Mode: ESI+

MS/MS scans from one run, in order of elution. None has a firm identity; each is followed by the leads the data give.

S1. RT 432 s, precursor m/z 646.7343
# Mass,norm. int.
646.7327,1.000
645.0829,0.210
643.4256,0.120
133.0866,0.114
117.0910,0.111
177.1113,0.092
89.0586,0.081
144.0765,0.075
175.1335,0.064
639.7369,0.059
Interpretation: Fragments with one fitting formula: 144.0765 C5H10N3O2+, 117.0910 C6H13O2+.

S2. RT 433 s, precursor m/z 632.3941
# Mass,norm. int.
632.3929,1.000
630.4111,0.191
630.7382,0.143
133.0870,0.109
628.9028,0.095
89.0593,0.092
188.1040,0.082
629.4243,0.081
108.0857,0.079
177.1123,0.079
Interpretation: Fragments with one fitting formula: 89.0593 C4H9O2+. Commonly read as 89.0593 (polyethylene glycol unit), though other structures fit.

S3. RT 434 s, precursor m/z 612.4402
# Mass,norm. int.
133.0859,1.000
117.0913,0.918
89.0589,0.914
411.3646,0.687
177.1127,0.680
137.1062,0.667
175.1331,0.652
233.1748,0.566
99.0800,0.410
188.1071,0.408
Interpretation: Fragments with one fitting formula: 133.0859 C6H13O3+, 117.0913 C6H13O2+, 89.0589 C4H9O2+. Commonly read as 133.0859 (polyethylene glycol unit), 89.0589 (polyethylene glycol unit), though other structures fit.

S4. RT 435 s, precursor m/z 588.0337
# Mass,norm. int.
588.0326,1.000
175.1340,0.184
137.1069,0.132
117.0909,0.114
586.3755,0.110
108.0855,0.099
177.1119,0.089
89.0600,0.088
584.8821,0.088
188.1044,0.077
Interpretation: Fragments with one fitting formula: 137.1069 C8H13N2+, 117.0909 C6H13O2+, 89.0600 C4H9O2+. Commonly read as 89.0600 (polyethylene glycol unit), though other structures fit.

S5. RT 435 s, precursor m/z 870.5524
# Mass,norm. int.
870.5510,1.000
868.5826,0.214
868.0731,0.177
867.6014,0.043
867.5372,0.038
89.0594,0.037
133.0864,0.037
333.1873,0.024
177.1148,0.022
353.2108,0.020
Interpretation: Fragments with one fitting formula: 133.0864 C6H13O3+, 89.0594 C4H9O2+. Commonly read as 133.0864 (polyethylene glycol unit), 89.0594 (polyethylene glycol unit), though other structures fit.

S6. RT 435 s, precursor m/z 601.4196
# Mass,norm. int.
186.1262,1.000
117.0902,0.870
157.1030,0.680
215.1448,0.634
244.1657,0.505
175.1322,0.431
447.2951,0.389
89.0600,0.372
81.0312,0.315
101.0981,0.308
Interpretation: Fragments with one fitting formula: 89.0600 C4H9O2+. Commonly read as 89.0600 (polyethylene glycol unit), though other structures fit.

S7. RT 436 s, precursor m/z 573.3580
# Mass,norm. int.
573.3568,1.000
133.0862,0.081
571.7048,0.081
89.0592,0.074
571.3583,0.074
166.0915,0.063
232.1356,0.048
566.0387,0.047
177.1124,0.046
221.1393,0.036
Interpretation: Fragments with one fitting formula: 133.0862 C6H13O3+, 89.0592 C4H9O2+. Commonly read as 133.0862 (polyethylene glycol unit), 89.0592 (polyethylene glycol unit), though other structures fit.

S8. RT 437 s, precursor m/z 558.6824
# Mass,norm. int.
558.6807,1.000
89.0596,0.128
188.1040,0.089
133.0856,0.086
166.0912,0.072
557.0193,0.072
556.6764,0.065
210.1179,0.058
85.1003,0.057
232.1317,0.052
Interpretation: Fragments with one fitting formula: 133.0856 C6H13O3+, 89.0596 C4H9O2+, 85.1003 C6H13+. Commonly read as 133.0856 (polyethylene glycol unit), 89.0596 (polyethylene glycol unit), though other structures fit.
